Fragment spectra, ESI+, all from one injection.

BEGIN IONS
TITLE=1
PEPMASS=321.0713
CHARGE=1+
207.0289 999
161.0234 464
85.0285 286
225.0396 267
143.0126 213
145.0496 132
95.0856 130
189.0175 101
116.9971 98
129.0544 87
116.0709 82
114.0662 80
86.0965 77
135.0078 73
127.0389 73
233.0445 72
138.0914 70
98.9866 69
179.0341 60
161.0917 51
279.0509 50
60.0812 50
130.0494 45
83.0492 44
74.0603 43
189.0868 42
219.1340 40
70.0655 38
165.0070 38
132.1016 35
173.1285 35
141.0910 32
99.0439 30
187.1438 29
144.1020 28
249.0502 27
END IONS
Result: Formula candidates: C14H13N2O7+ (89% of fragment height). Top candidate: [M+H]+ of C14H12N2O7. If C14H13N2O7+: peaks explained: 279.0509 C13H11O7+, 233.0445 C12H9O5+, 225.0396 C10H9O6+, 207.0289 C10H7O5+, 179.0341 C9H7O4+, 161.0234 C9H5O3+, 145.0496 C6H9O4+, 130.0494 C5H8NO3+, 129.0544 C6H9O3+, 127.0389 C6H7O3+, 85.0285 C4H5O2+, 83.0492 C5H7O+. It comes off at 0.6 min.

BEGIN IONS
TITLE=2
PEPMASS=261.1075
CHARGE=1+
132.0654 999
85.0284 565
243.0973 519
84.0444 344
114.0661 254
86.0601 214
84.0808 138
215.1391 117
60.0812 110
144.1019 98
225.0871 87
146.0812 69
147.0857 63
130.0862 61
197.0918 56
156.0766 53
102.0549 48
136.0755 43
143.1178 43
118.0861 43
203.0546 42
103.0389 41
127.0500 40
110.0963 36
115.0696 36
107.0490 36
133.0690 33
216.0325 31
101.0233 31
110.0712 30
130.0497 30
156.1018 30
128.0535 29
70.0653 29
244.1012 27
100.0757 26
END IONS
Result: [M+H]+ of C10H16N2O6; a weak lead is gamma-Glutamylhydroxyproline, NC(CCC(=O)N1CC(O)CC1C(=O)O)C(=O)O or something close to it. Likely class: Carboxylic acids and derivatives. (p = 0.50). It comes off at 0.3 min.
Assigned peaks: 60.0812 C3H10N+; 84.0444 C4H6NO+; 84.0808 C5H10N+; 85.0284 C4H5O2+; 86.0601 C4H8NO+; 102.0549 C4H8NO2+; 103.0389 C4H7O3+; 118.0861 C5H12NO2+; 130.0862 C6H12NO2+; 132.0654 C5H10NO3+; 136.0755 C8H10NO+; 143.1178 C7H15N2O+; 144.1019 C7H14NO2+; 146.0812 C6H12NO3+; 197.0918 C9H13N2O3+ (loss of CH2O2 + H2O); 203.0546 C8H11O6+ (loss of C2H6N2); 225.0871 C10H13N2O4+ (loss of 2 H2O); 243.0973 C10H15N2O5+ (loss of H2O)

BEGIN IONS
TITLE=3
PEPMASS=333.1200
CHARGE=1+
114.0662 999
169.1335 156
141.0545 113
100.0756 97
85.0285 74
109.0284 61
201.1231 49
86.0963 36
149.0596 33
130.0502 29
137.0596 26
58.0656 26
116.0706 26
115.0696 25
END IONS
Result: Small ions: 169.1335 C9H17N2O+, 141.0545 C7H9O3+, 114.0662 C4H8N3O+, 109.0284 C6H5O2+, 100.0756 C5H10NO+, 85.0285 C4H5O2+. It comes off at 0.4 min.

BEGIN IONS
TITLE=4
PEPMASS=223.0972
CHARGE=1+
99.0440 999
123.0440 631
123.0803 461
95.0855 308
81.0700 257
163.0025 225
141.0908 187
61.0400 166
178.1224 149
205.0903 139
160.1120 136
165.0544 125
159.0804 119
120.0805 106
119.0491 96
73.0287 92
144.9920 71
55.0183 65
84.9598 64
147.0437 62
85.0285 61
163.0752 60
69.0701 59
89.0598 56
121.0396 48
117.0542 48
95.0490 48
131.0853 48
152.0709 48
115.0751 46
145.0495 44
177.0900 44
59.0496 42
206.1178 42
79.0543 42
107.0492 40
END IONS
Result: Formula candidates: C12H15O4+ (67% of fragment height). Top candidate: [M+H]+ of C12H14O4. If C12H15O4+: fragments: 177.0900 C11H13O2+, 165.0544 C9H9O3+, 163.0752 C10H11O2+, 159.0804 C11H11O+, 147.0437 C9H7O2+, 145.0495 C6H9O4+, 141.0908 C8H13O2+, 131.0853 C10H11+, 123.0803 C8H11O+, 123.0440 C7H7O2+, 119.0491 C8H7O+, 117.0542 C5H9O3+, 115.0751 C6H11O2+, 99.0440 C5H7O2+, 95.0855 C7H11+, 95.0490 C6H7O+, 89.0598 C4H9O2+, 85.0285 C4H5O2+, 81.0700 C6H9+, 79.0543 C6H7+, 73.0287 C3H5O2+, 69.0701 C5H9+, 59.0496 C3H7O+, 55.0183 C3H3O+. Mass differences fit CH2O2 + H2O to 159.0804. It comes off at 0.7 min.

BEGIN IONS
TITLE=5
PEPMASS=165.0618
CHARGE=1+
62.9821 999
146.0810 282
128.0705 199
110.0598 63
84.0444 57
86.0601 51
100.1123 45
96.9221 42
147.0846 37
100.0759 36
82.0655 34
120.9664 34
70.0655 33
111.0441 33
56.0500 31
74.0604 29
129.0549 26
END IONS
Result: Small ions: 128.0705 C6H10NO2+, 86.0601 C4H8NO+, 84.0444 C4H6NO+. It comes off at 0.2 min.

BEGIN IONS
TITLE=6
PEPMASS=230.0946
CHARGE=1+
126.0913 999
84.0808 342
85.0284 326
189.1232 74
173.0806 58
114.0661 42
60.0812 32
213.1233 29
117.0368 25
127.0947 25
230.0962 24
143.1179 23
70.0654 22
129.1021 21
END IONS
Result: Formula candidates: C9H16N3O2S+ (78% of fragment height). Top candidate: [M+H]+ of C9H15N3O2S. If C9H16N3O2S+: peaks explained: 126.0913 C7H12NO+, 114.0661 C4H8N3O+, 85.0284 C4H5O2+, 84.0808 C5H10N+. It comes off at 0.5 min.

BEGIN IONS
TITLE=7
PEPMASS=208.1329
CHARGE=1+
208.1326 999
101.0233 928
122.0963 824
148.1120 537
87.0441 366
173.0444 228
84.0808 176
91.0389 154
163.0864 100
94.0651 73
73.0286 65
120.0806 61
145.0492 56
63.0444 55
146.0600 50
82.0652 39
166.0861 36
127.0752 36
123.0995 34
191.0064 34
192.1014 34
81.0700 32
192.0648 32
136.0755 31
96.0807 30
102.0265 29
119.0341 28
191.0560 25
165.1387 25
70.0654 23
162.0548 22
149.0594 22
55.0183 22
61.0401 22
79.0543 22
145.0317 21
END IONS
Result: Tentative composition C12H18NO2+. (p = 0.89). It comes off at 0.6 min.
Assigned peaks: 63.0444 C2H7O2+; 73.0286 C3H5O2+; 82.0652 C5H8N+; 84.0808 C5H10N+; 87.0441 C4H7O2+; 94.0651 C6H8N+; 120.0806 C8H10N+ (loss of C4H8O2); 122.0963 C8H12N+ (loss of C4H6O2); 146.0600 C9H8NO+ (loss of C3H10O); 148.1120 C10H14N+ (loss of C2H4O2); 208.1326 C12H18NO2+ precursor

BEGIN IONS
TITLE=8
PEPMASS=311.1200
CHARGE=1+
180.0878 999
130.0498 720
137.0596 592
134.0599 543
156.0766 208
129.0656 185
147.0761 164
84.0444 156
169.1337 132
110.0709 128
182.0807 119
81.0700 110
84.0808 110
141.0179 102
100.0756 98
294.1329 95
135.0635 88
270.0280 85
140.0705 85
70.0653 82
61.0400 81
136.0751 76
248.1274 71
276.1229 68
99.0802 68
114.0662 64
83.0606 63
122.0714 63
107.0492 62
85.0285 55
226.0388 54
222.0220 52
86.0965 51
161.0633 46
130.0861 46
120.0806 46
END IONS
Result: Small ions: 169.1337 C9H17N2O+, 147.0761 C5H11N2O3+, 140.0705 C7H10NO2+, 130.0498 C5H8NO3+, 129.0656 C5H9N2O2+, 114.0662 C4H8N3O+, 110.0709 C5H8N3+, 107.0492 C7H7O+, 100.0756 C5H10NO+, 99.0802 C6H11O+, 86.0965 C5H12N+, 85.0285 C4H5O2+, 84.0808 C5H10N+, 84.0444 C4H6NO+, 83.0606 C4H7N2+, 81.0700 C6H9+, 70.0653 C4H8N+. Possible markers: 84.0444 (glutamate or glutamine fragment). It comes off at 0.8 min.

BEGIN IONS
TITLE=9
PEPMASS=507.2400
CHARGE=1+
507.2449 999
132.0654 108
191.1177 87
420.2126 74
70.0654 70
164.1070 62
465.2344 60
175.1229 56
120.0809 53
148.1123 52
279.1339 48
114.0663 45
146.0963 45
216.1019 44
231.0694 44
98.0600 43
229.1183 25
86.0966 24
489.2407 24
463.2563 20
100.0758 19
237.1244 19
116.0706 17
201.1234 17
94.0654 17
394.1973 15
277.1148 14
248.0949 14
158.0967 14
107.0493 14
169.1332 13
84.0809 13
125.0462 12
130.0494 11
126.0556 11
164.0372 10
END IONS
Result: Tentative composition C22H36N4NaO8+. This ion alone may not settle the call. (p = 0.60). It comes off at 0.7 min.
Assigned peaks: 70.0654 C4H8N+; 84.0809 C5H10N+; 86.0966 C5H12N+; 94.0654 C6H8N+; 98.0600 C5H8NO+; 100.0758 C5H10NO+; 107.0493 C7H7O+; 114.0663 C4H8N3O+; 116.0706 C5H10NO2+; 120.0809 C8H10N+; 125.0462 C4H5N4O+; 126.0556 C6H8NO2+; 130.0494 C5H8NO3+; 132.0654 C5H10NO3+; 146.0963 C10H12N+; 148.1123 C10H14N+; 158.0967 C11H12N+; 164.1070 C10H14NO+; 169.1332 C9H17N2O+; 175.1229 C11H15N2+; 191.1177 C11H15N2O+; 201.1234 C9H17N2O3+; 216.1019 C13H14NO2+; 229.1183 C10H17N2O4+; 231.0694 C5H12N4NaO5+; 248.0949 C16H12N2O+•; 279.1339 C14H19N2O4+; 394.1973 C19H28N3O6+; 420.2126 C21H30N3O6+ (loss of CH6NNaO2); 465.2344 C22H33N4O7+ (loss of H3NaO); 507.2449 C22H36N4NaO8+ precursor

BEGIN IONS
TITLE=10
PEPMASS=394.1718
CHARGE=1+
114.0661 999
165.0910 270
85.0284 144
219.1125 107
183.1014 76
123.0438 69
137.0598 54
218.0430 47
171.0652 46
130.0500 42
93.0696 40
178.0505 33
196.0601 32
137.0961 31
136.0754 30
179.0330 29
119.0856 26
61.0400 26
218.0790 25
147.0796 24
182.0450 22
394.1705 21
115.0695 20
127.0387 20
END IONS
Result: Formula candidates: C17H24N5O6+ (100% of fragment height). Small ions: 123.0438 C7H7O2+, 114.0661 C4H8N3O+, 85.0284 C4H5O2+. It comes off at 0.6 min.

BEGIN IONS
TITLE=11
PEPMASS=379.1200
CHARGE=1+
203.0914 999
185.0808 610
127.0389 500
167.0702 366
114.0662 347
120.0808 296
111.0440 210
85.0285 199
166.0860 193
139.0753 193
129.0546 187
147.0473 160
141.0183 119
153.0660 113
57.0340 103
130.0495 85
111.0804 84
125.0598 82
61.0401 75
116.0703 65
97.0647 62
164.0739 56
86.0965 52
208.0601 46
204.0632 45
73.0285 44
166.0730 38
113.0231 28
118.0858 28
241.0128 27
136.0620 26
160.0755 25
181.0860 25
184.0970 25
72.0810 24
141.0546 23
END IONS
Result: Small ions: 153.0660 C7H9N2O2+, 141.0183 C6H5O4+, 130.0495 C5H8NO3+, 129.0546 C6H9O3+, 127.0389 C6H7O3+, 125.0598 C7H9O2+, 120.0808 C8H10N+, 116.0703 C5H10NO2+, 114.0662 C4H8N3O+, 111.0804 C7H11O+, 111.0440 C6H7O2+, 97.0647 C6H9O+, 86.0965 C5H12N+, 85.0285 C4H5O2+, 57.0340 C3H5O+. Possible markers: 120.0808 (phenylalanine immonium). It comes off at 0.5 min.

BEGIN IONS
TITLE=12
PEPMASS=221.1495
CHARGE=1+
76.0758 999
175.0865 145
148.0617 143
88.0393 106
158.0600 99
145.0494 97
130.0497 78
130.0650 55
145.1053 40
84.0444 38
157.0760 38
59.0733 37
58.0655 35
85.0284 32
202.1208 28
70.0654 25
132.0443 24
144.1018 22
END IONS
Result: Tentative composition C9H21N2O4+. (p = 0.86). It comes off at 0.3 min.
Assigned peaks: 76.0758 C3H10NO+; 88.0393 C3H6NO2+

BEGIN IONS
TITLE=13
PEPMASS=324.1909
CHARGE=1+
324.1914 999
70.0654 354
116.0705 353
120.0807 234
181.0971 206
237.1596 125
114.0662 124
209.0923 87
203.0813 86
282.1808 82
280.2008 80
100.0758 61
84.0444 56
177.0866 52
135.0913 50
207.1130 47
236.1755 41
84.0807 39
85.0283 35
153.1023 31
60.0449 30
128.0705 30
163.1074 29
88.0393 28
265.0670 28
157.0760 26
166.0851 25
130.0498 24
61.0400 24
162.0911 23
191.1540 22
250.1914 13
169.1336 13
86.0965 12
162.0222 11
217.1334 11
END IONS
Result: Tentative composition C16H26N3O4+. (p = 0.59). It comes off at 0.6 min.
Assigned peaks: 60.0449 C2H6NO+; 70.0654 C4H8N+; 84.0444 C4H6NO+; 84.0807 C5H10N+; 85.0283 C4H5O2+; 88.0393 C3H6NO2+; 100.0758 C5H10NO+; 114.0662 C4H8N3O+; 116.0705 C5H10NO2+; 120.0807 C8H10N+; 128.0705 C6H10NO2+; 130.0498 C5H8NO3+; 135.0913 C8H11N2+; 153.1023 C8H13N2O+; 157.0760 C10H9N2+; 162.0911 C10H12NO+; 163.1074 C6H15N2O3+; 177.0866 C6H13N2O4+; 181.0971 C9H13N2O2+; 191.1540 C12H19N2+; 207.1130 C11H15N2O2+; 209.0923 C10H13N2O3+; 236.1755 C13H22N3O+ (loss of C3H4O3); 237.1596 C13H21N2O2+ (loss of C3H5NO2); 280.2008 C15H26N3O2+ (loss of CO2); 282.1808 C14H24N3O3+ (loss of C2H2O); 324.1914 C16H26N3O4+ precursor

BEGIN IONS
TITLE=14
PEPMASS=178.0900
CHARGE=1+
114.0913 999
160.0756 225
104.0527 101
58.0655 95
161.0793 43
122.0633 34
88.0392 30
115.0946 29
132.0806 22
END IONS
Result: Tentative composition C7H16NO2S+. Likely class: Carboxylic acids and derivatives. (p = 0.68). It comes off at 0.5 min.
Assigned peaks: 58.0655 C3H8N+; 104.0527 C4H10NS+ (loss of C3H6O2); 114.0913 C6H12NO+ (loss of CH4OS)

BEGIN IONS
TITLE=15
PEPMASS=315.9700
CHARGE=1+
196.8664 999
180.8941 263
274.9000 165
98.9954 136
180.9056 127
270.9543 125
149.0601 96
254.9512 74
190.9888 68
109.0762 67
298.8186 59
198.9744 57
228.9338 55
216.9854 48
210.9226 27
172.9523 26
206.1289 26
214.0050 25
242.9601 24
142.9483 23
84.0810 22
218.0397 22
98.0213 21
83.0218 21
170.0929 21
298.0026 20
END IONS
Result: Reads as inorganic or metal-containing ion. (p = 0.80). It comes off at 0.2 min.

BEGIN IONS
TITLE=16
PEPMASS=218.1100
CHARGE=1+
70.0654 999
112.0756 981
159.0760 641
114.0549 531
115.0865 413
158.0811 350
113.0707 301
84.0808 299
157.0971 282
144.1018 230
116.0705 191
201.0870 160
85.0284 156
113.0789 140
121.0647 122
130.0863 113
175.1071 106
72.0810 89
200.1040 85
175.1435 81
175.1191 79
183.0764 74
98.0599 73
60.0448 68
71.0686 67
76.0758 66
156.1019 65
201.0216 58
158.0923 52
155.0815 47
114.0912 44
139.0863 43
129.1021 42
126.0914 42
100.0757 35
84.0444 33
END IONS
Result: Small ions: 157.0971 C7H13N2O2+, 156.1019 C8H14NO2+, 144.1018 C7H14NO2+, 76.0758 C3H10NO+, 60.0448 C2H6NO+. It comes off at 0.4 min.

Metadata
Organism or sample type: Homo sapiens
Mass spectrometer: Q Exactive
Preparation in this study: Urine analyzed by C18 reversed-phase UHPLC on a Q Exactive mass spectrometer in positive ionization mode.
Material: urine
Method: C18 RP-UHPLC positive mode, Q Exactive
Clinical group: healthy
Title: SEED Grants - - Urine
